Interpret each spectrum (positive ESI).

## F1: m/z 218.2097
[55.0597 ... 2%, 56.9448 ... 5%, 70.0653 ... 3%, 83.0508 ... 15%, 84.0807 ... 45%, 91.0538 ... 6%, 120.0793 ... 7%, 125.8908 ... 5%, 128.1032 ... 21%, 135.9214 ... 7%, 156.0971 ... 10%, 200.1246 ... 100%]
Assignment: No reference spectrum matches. Formula: undetermined. Retention 1867 s.

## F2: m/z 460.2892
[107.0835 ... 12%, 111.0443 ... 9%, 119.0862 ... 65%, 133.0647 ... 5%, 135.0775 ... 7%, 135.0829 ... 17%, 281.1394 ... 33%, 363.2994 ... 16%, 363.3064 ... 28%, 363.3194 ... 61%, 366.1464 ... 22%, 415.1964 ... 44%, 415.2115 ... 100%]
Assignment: Tentative composition C23H42NO8+. The call may need more than this one scan. Much of the strong signal is not assigned to this ion. Retention 1867 s.

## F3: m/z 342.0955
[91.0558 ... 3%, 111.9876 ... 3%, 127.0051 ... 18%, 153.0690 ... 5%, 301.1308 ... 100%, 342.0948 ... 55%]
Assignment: Tentative composition C19H18O4P+. What was isolated is the M+1 isotope of that ion. Retention 1868 s.

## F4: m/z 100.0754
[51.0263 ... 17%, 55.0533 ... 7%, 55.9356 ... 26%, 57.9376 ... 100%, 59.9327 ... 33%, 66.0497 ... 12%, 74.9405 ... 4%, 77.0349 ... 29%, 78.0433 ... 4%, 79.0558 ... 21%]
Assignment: Tentative composition C5H10NO+. Much of the strong signal is not assigned to this ion. Retention 1870 s.

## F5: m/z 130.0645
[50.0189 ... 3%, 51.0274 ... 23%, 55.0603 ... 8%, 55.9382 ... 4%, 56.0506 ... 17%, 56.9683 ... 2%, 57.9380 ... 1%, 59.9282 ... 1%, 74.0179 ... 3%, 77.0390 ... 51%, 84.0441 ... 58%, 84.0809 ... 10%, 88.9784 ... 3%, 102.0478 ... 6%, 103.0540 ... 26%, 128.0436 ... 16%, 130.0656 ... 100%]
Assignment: The ion is C9H8N+. Retention 1870 s.

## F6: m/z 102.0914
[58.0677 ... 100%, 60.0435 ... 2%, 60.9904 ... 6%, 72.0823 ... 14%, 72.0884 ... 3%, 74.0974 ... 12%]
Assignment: Tentative composition C5H12NO+. The call may need more than this one scan. Much of the strong signal is not assigned to this ion. Retention 1873 s.

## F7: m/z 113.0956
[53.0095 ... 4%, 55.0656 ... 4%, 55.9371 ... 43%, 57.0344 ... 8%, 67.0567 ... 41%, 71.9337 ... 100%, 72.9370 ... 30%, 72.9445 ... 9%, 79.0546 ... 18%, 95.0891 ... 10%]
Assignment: Likely inorganic or metal-containing ion. Retention 1873 s.

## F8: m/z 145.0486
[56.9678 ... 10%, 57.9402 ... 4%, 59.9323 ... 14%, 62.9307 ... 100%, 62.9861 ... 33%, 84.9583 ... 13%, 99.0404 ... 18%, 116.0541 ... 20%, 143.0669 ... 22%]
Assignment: Tentative composition C6H9O4+. Much of the strong signal is not assigned to this ion. Retention 1873 s.

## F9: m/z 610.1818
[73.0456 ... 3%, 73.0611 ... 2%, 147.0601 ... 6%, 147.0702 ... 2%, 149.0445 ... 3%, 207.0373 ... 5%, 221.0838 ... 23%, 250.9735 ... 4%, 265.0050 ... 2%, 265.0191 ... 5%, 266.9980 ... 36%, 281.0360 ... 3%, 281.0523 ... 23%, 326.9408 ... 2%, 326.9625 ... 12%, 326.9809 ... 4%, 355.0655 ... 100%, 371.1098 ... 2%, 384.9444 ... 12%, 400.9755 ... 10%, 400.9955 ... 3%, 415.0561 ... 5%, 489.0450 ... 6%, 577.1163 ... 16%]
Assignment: Likely siloxane background ion. Retention 1874 s.

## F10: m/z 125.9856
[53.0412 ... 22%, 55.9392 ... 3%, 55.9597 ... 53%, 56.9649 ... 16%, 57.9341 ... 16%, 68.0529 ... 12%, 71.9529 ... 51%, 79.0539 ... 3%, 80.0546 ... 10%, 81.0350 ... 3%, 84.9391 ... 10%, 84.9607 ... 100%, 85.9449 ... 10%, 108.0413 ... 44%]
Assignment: Likely inorganic or metal-containing ion. Retention 1875 s.

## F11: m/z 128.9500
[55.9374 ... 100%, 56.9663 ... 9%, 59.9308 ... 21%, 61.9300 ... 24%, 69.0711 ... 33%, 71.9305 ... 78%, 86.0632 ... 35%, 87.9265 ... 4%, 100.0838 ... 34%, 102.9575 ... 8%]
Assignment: Likely inorganic or metal-containing ion. Retention 1876 s.

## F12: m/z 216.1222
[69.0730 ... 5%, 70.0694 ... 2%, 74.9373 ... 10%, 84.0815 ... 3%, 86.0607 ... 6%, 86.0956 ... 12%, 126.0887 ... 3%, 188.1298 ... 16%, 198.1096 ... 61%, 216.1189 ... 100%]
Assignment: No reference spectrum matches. Formula: undetermined. Low-mass fragments fit 86.0956 C5H12N+, 86.0607 C4H8NO+. Possible markers: 86.0956 (leucine or isoleucine immonium). Retention 1876 s.

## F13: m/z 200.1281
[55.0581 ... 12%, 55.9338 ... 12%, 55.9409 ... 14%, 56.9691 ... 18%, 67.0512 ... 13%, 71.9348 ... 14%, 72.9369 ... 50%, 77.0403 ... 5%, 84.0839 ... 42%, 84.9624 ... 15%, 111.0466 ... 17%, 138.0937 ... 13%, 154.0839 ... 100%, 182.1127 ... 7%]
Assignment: Tentative composition C10H18NO3+. A better scan would help confirm this. Much of the strong signal is not assigned to this ion. Retention 1879 s.

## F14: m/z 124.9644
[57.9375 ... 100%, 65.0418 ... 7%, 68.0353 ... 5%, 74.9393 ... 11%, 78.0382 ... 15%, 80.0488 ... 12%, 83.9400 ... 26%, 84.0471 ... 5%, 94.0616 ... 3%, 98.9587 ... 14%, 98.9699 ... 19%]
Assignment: Likely inorganic or metal-containing ion. Retention 1880 s.

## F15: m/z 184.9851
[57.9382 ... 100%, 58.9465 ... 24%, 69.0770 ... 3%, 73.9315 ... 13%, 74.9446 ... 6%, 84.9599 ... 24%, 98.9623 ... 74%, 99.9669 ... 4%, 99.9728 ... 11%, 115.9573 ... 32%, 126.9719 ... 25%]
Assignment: Likely inorganic or metal-containing ion. Retention 1880 s.

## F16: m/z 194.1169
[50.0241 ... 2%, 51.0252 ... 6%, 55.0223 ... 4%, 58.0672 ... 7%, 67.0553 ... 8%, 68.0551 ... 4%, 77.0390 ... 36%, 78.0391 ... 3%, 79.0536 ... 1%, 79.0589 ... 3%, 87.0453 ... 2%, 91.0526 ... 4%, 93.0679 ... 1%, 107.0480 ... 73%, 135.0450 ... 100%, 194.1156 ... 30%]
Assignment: The ion is C11H16NO2+. A better scan would help confirm this. Retention 1881 s.
Fragment ions: 67.0553 = C5H7+ | 77.0390 = C6H5+ | 135.0450 = C8H7O2+ (C3H9N lost) | 194.1156 = precursor
Structure candidates for C11H16NO2 [M]+, most likely first: (4-carboxyphenyl)methyl-trimethylazanium, C[N+](C)(C)Cc1ccc(C(=O)O)cc1 (22%) | C[N+](C)(C)CC(=O)c1ccc(O)cc1 (in silico) (4%) | other (74%)

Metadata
Source given for the study: vinegar
Instrument: Agilent 5977B,  TripleTOF5600
Material: commercial vinegar
Project: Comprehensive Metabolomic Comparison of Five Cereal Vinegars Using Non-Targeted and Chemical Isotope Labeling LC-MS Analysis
